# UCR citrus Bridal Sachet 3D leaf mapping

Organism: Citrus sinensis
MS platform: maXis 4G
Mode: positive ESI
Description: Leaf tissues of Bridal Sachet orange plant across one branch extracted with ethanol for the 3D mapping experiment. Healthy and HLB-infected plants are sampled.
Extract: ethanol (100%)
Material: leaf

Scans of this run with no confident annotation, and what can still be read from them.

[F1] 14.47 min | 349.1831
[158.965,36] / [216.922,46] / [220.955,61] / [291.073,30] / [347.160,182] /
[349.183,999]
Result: Ion formula C14H30NaO8+; adduct and structure open. This ion alone may not settle the call.

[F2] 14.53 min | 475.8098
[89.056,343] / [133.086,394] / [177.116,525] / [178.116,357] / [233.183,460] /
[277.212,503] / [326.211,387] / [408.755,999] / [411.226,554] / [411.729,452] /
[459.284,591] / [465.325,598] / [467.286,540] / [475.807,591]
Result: Unassigned.

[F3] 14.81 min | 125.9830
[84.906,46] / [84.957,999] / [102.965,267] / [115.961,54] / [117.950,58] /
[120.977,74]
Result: Likely inorganic or metal-containing ion. A better scan would help confirm this. (p = 0.60)
